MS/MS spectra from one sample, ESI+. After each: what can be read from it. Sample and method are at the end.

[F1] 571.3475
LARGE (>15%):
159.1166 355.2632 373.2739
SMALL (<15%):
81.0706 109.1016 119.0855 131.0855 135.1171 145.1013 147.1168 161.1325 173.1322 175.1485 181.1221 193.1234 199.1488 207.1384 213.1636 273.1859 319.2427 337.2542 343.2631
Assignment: Ion C30H51O10+, likely [M+H]+ of C30H50O10; structure open. Much of the strong signal is not assigned to this ion. RT = 4.6 min

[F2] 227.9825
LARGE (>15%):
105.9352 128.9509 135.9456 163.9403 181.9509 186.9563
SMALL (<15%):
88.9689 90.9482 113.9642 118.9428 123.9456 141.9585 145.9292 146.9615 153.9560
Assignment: Reads as inorganic or metal-containing ion. Confidence 0.80. RT = 4.7 min

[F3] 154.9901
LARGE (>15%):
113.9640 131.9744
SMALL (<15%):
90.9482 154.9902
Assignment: Reads as inorganic or metal-containing ion. Confidence 0.80. RT = 4.7 min

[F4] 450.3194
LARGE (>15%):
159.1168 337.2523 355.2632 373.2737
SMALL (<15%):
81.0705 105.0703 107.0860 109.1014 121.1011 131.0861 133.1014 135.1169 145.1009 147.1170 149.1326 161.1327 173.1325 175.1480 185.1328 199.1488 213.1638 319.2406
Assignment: Ion C26H44NO5+, likely [M+NH4]+ of C26H40O5; structure open. Likely class: Steroids and steroid derivatives. Confidence 0.84. RT = 4.8 min.
Peaks: 373.2737 C24H37O3+ (C2H7NO2 lost) | 355.2632 C24H35O2+ (C2H9NO3 lost) | 337.2523 C24H33O+ | 213.1638 C16H21+ | 199.1488 C15H19+ | 185.1328 C14H17+ | 173.1325 C13H17+ | 161.1327 C12H17+ | 159.1168 C12H15+ | 147.1170 C11H15+ | 145.1009 C11H13+ | 135.1169 C10H15+ | 133.1014 C10H13+ | 121.1011 C9H13+ | 109.1014 C8H13+ | 107.0860 C8H11+ | 105.0703 C8H9+ | 81.0705 C6H9+
Chance of each structure for C26H40O5 [M+NH4]+: CC(=O)OC1CCC2(C)C(CC(=O)C3C2CCC2(C)C(C(C)CCC(=O)O)CCC32)C1, p=0.10 | CC(=O)OC1CCC2(C)C(C1)C(=O)CC1C2CCC2(C)C(C(C)CCC(=O)O)CCC12 (in silico), p=0.04 | none of these, p=0.86

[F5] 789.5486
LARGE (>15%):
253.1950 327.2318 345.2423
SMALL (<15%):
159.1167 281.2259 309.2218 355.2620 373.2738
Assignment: Best ion formula, uncertain: C46H77O10+. This scan alone may not settle the call. Confidence 0.85. RT = 4.8 min.
Peaks: 373.2738 C24H37O3+ | 345.2423 C22H33O3+ | 327.2318 C22H31O2+ | 309.2218 C22H29O+ | 253.1950 C19H25+ | 159.1167 C12H15+
Chance of each structure for C23H38O5 [2M+H]+: Norcholic acid, CC(CC(=O)O)C1CCC2C3C(O)CC4CC(O)CCC4(C)C3CC(O)C12C, p=0.30 | Noravicholic acid, CC(CC(=O)O)C1C(O)CC2C3C(O)CC4CC(O)CCC4(C)C3CCC21C, p=0.12 | none of these, p=0.58

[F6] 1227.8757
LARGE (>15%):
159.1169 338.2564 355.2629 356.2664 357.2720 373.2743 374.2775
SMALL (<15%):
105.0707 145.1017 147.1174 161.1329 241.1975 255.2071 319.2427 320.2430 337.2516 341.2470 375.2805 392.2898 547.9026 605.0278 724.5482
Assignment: By mass alone: 159.1169 C12H15+, 147.1174 C11H15+, 145.1017 C11H13+. RT = 4.8 min

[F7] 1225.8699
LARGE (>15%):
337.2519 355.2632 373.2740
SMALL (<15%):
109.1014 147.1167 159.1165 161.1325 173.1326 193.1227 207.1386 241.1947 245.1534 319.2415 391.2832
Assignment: By mass alone: 161.1325 C12H17+, 159.1165 C12H15+. RT = 4.9 min

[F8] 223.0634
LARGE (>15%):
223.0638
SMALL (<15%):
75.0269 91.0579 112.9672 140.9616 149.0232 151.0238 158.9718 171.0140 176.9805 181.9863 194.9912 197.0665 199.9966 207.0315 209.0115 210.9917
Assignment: Likely chromium adduct ion: CrC7H18NO2Na+. Confidence 0.59. RT = 4.9 min

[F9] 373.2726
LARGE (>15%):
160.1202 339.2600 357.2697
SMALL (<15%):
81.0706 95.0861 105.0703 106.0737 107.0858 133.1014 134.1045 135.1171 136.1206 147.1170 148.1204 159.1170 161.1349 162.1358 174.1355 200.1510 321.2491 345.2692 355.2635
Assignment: Best ion formula, uncertain: C24H37O3+. Much of the strong signal is not assigned to this ion. RT = 4.9 min

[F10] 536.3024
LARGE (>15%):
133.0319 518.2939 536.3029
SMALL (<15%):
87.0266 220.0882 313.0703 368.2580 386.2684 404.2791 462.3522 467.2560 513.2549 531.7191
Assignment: Ranked ion formulas (unconfirmed): C29H46NO6S+ (74% of fragment height). If C29H46NO6S+: fragments: 518.2939 C29H44NO5S+, 404.2791 C24H38NO4+, 386.2684 C24H36NO3+, 368.2580 C24H34NO2+, 133.0319 C5H9O2S+, 87.0266 C4H7S+. Neutral losses: H2O to 518.2939. RT = 4.9 min

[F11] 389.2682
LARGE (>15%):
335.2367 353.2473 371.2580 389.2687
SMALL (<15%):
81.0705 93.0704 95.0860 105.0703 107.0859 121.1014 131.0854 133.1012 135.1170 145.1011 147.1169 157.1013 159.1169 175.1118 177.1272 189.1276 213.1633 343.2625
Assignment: Ion formula C24H37O4+; adduct and structure open. Likely class: Steroids and steroid derivatives. This scan alone may not settle the call. Confidence 0.98. RT = 5.1 min.
Peaks: 389.2687 precursor | 371.2580 C24H35O3+ (H2O lost) | 353.2473 C24H33O2+ (2 H2O lost) | 343.2625 C23H35O2+ (CH2O2 lost) | 335.2367 C24H31O+ (3 H2O lost) | 213.1633 C16H21+ | 189.1276 C13H17O+ | 177.1272 C12H17O+ | 175.1118 C12H15O+ | 159.1169 C12H15+ | 157.1013 C12H13+ | 147.1169 C11H15+ | 145.1011 C11H13+ | 135.1170 C10H15+ | 133.1012 C10H13+ | 131.0854 C10H11+ | 121.1014 C9H13+ | 107.0859 C8H11+ | 105.0703 C8H9+ | 95.0860 C7H11+ | 93.0704 C7H9+ | 81.0705 C6H9+

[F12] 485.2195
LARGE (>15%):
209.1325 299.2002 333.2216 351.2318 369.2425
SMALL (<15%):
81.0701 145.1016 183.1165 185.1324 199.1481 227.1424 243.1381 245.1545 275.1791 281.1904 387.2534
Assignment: Best ion formula, uncertain: C24H37O8S+. RT = 5.1 min

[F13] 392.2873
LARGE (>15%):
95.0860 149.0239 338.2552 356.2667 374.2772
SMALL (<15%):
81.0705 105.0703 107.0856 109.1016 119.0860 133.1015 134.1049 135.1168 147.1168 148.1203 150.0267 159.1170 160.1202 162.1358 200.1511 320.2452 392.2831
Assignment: Ion formula C24H39O4+; adduct and structure open. What was isolated is the M+1 isotope of that ion. RT = 5.1 min

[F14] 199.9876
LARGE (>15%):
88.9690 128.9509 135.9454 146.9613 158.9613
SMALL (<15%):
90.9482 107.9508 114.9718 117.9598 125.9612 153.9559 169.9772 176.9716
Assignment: Reads as inorganic or metal-containing ion. Confidence 0.80. RT = 5.2 min

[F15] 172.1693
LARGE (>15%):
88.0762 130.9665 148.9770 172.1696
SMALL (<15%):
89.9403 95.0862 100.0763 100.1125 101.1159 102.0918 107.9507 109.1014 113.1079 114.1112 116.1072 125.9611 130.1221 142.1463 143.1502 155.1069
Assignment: Ion C10H22NO+, likely [M+H]+ of C10H21NO; structure open. RT = 5.2 min

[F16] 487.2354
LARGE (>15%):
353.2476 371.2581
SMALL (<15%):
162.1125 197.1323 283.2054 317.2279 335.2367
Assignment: Best ion formula, uncertain: C24H39O8S+. RT = 5.2 min

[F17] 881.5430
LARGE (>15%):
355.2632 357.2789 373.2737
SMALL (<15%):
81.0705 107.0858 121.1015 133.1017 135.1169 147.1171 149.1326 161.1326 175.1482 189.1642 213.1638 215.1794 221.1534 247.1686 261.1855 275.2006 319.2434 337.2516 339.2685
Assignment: By mass alone: 161.1326 C12H17+, 147.1171 C11H15+, 135.1169 C10H15+, 81.0705 C6H9+. RT = 5.3 min

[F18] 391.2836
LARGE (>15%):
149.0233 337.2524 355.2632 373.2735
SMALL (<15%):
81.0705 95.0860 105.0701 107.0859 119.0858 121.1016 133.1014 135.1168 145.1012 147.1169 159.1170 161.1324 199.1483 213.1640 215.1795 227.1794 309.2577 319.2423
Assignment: Likely 12-Ketolithocholic acid, CC(CCC(=O)O)C1CCC2C3CCC4CC(O)CCC4(C)C3CC(=O)C12C or a close isomer (C24H38O4, [M+H]+). Likely class: Steroids and steroid derivatives. Confidence 0.74. RT = 5.3 min.
Peaks: 373.2735 C24H37O3+ (H2O lost) | 355.2632 C24H35O2+ (2 H2O lost) | 337.2524 C24H33O+ (3 H2O lost) | 319.2423 C24H31+ (H8O4 lost) | 309.2577 C23H33+ (CH6O4 lost) | 227.1794 C17H23+ | 215.1795 C16H23+ | 213.1640 C16H21+ | 199.1483 C15H19+ | 161.1324 C12H17+ | 159.1170 C12H15+ | 149.0233 C8H5O3+ | 147.1169 C11H15+ | 145.1012 C11H13+ | 135.1168 C10H15+ | 133.1014 C10H13+ | 121.1016 C9H13+ | 119.0858 C9H11+ | 107.0859 C8H11+ | 105.0701 C8H9+ | 95.0860 C7H11+ | 81.0705 C6H9+
Chance of each structure for C24H38O4 [M+H]+: 12-Ketolithocholic acid, CC(CCC(=O)O)C1CCC2C3CCC4CC(O)CCC4(C)C3CC(=O)C12C, p=0.28 | 3beta-Hydroxy-11-oxo-5beta-cholan-24-oic Acid, CC(CCC(=O)O)C1CCC2C3CCC4CC(O)CCC4(C)C3C(=O)CC12C, p=0.12 | 3alpha,7beta-Dihydroxy-5beta-chol-22-en-24-oic Acid, CC(C=CC(=O)O)C1CCC2C3C(O)CC4CC(O)CCC4(C)C3CCC12C, p=0.06 | 7beta-Hydroxy-12-oxo-5beta-cholan-24-oic Acid, CC(CCC(=O)O)C1CCC2C3C(O)CC4CCCCC4(C)C3CC(=O)C12C, p=0.05 | none of these, p=0.49

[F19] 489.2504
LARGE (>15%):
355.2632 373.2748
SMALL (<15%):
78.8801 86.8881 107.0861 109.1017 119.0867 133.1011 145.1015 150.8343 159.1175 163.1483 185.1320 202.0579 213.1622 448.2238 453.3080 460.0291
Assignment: Ion C24H41O8S+, likely [M+H]+ of C24H40O8S; structure open. RT = 5.3 min

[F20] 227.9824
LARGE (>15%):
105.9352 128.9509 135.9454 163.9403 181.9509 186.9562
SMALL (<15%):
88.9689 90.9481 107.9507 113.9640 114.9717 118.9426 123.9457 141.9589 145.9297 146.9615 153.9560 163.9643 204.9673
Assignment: Reads as inorganic or metal-containing ion. Confidence 0.80. RT = 5.3 min

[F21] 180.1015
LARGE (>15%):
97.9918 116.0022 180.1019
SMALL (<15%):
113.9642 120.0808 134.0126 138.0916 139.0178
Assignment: Best ion formula, uncertain: C10H14NO2+. Much of the strong signal is not assigned to this ion. RT = 5.3 min

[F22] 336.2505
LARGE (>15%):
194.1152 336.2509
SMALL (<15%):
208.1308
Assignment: Ion C18H35NNaO3+, likely [M+Na]+ of C18H35NO3; structure open. Likely class: Carboxylic acids and derivatives. This scan alone may not settle the call. Confidence 0.72. RT = 5.5 min.
Peaks: 336.2509 precursor | 208.1308 C10H19NNaO2+ | 194.1152 C9H17NNaO2+
Chance of each structure for C18H35NO3 [M+Na]+: N-palmitoylglycine, CCCCCCCCCCCCCCCC(=O)NCC(=O)O, p=0.17 | 9-(nonanoylamino)nonanoic Acid, CCCCCCCCC(=O)NCCCCCCCCC(=O)O, p=0.03 | none of these, p=0.80

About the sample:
Source: Mus musculus
Mass spectrometer: Q Exactive
Material: feces
Time: day 54
Health: healthy
Treatment: normal diet (control)
Extract: methanol-water (4:1)
Method: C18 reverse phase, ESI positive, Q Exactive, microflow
Dataset: 09182020 Mouse diet study microflow
